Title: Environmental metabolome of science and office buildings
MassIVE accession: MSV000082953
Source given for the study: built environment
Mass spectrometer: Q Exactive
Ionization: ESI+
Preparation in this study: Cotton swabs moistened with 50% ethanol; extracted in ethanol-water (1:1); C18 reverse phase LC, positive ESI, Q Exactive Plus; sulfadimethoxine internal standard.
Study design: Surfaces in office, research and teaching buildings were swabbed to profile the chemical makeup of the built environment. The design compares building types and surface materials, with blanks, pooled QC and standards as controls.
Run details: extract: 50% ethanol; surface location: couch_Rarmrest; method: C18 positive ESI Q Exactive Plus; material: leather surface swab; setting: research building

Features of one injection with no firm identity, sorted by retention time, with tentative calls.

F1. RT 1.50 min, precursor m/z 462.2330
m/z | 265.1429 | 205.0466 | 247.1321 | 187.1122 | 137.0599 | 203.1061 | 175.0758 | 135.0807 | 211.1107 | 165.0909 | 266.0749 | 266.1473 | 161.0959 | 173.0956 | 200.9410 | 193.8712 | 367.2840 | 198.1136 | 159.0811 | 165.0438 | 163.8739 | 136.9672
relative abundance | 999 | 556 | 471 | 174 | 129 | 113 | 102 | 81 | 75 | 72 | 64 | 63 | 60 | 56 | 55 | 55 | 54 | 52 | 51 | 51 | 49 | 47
Ion C21H36NO10+, likely [M+NH4]+ of C21H32O10; structure open. This scan alone may not settle the call. (p = 0.89).
Annotated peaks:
  265.1429 = C15H21O4+
  247.1321 = C15H19O3+
  211.1107 = C15H15O+
  203.1061 = C13H15O2+
  187.1122 = C13H15O+
  175.0758 = C11H11O2+
  173.0956 = C12H13O+
  165.0909 = C10H13O2+
  161.0959 = C11H13O+
  159.0811 = C11H11O+
  137.0599 = C8H9O2+
  135.0807 = C9H11O+
Structure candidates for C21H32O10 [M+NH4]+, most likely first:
  dihydrophaseic acid 4-O-glucoside, CC(C=CC1(O)C2(C)COC1(C)CC(OC1OC(CO)C(O)C(O)C1O)C2)=CC(=O)O, p=36%
  CC1C2(OC3OC(CO)C(O)C(O)C3O)CC34CC(=O)OC3(CC(O)C4C)C1(C)CO2, p=9%
  other, p=55%

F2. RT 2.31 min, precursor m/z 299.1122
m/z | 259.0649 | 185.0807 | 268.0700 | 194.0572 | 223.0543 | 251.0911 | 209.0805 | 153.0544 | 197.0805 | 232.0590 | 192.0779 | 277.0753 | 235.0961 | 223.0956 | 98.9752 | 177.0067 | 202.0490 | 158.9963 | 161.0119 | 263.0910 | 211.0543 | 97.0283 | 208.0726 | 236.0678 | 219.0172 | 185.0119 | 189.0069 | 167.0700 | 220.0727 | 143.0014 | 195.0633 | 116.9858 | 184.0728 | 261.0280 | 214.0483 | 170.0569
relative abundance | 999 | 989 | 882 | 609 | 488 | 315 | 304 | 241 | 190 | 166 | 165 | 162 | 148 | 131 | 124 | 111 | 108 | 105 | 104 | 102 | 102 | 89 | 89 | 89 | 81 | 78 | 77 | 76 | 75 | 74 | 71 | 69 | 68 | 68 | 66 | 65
Composition C14H19O7+; not identified further. This scan alone may not settle the call.

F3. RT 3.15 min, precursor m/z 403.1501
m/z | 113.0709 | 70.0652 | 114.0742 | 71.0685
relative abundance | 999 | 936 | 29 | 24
By mass alone: 113.0709 C5H9N2O+, 70.0652 C4H8N+. Candidate ion formulas, none certain: C20H23N2O7+ (89% of fragment height).

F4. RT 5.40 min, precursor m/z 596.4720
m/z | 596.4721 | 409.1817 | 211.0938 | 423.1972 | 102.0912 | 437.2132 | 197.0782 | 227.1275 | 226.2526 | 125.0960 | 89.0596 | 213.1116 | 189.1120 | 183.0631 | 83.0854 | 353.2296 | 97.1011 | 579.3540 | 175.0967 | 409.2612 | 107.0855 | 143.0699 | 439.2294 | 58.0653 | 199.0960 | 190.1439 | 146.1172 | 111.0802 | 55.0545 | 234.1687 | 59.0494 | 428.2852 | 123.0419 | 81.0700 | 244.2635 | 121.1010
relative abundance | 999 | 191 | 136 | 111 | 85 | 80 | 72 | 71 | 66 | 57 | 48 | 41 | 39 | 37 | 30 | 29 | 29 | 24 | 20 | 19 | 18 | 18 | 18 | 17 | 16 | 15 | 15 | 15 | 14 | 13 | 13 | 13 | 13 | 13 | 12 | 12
By mass alone: 146.1172 C7H16NO2+, 143.0699 C7H11O3+, 125.0960 C8H13O+, 121.1010 C9H13+, 111.0802 C7H11O+, 107.0855 C8H11+, 102.0912 C5H12NO+, 97.1011 C7H13+, 89.0596 C4H9O2+, 83.0854 C6H11+, 81.0700 C6H9+, 59.0494 C3H7O+, 58.0653 C3H8N+, 55.0545 C4H7+.

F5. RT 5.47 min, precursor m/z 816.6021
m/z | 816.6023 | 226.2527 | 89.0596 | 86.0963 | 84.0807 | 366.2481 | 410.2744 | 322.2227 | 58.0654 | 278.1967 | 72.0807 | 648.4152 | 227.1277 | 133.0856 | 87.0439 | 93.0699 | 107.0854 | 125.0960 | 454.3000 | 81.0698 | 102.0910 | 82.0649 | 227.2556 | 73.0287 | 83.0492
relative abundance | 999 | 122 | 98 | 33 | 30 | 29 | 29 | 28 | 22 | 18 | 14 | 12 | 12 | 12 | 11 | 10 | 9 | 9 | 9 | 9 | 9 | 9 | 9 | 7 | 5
Tentative composition C41H86NO14+. The call may need more than this one scan. (p = 0.55).
Annotated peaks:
  816.6023 = precursor
  648.4152 = C29H62NO14+
  454.3000 = C21H44NO9+
  410.2744 = C19H40NO8+
  366.2481 = C17H36NO7+
  322.2227 = C15H32NO6+
  278.1967 = C13H28NO5+
  227.1277 = C12H19O4+
  226.2527 = C15H32N+
  133.0856 = C6H13O3+
  125.0960 = C8H13O+
  107.0854 = C8H11+
  93.0699 = C7H9+
  89.0596 = C4H9O2+
  87.0439 = C4H7O2+
  83.0492 = C5H7O+
  81.0698 = C6H9+
  73.0287 = C3H5O2+

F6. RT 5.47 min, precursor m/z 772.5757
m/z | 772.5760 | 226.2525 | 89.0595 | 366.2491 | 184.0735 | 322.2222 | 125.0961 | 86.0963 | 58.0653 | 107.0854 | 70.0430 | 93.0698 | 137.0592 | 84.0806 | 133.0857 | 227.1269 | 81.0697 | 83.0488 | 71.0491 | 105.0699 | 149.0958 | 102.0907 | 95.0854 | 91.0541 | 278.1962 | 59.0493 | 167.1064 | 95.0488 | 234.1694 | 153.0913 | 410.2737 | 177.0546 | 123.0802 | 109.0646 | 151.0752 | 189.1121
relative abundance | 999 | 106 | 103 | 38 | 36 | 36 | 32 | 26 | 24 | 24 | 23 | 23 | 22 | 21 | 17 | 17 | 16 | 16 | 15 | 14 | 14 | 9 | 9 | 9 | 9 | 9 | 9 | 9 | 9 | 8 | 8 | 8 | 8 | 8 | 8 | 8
By mass alone: 153.0913 C9H13O2+, 149.0958 C10H13O+, 133.0857 C6H13O3+, 125.0961 C8H13O+, 123.0802 C8H11O+, 109.0646 C7H9O+, 107.0854 C8H11+, 105.0699 C8H9+, 95.0854 C7H11+, 95.0488 C6H7O+, 93.0698 C7H9+, 91.0541 C7H7+, 89.0595 C4H9O2+, 86.0963 C5H12N+, 84.0806 C5H10N+, 83.0488 C5H7O+, 81.0697 C6H9+, 71.0491 C4H7O+, 59.0493 C3H7O+, 58.0653 C3H8N+.

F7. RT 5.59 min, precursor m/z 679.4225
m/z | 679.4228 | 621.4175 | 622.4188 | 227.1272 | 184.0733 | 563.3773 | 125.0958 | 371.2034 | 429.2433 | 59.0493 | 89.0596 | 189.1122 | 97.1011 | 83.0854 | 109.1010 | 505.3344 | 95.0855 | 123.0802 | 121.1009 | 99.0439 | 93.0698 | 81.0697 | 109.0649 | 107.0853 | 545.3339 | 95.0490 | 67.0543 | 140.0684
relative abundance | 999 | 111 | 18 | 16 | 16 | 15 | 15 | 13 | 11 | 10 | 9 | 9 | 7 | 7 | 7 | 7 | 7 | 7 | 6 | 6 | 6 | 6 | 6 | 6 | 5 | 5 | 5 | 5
By mass alone: 125.0958 C8H13O+, 123.0802 C8H11O+, 121.1009 C9H13+, 109.1010 C8H13+, 109.0649 C7H9O+, 107.0853 C8H11+, 99.0439 C5H7O2+, 97.1011 C7H13+, 95.0855 C7H11+, 93.0698 C7H9+, 89.0596 C4H9O2+, 83.0854 C6H11+, 81.0697 C6H9+, 59.0493 C3H7O+.

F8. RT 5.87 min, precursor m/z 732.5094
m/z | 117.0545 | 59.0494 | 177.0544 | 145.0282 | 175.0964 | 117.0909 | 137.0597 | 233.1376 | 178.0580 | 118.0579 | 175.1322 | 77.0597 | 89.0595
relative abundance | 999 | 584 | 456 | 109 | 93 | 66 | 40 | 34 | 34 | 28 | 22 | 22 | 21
By mass alone: 117.0909 C6H13O2+, 117.0545 C5H9O3+, 59.0494 C3H7O+.
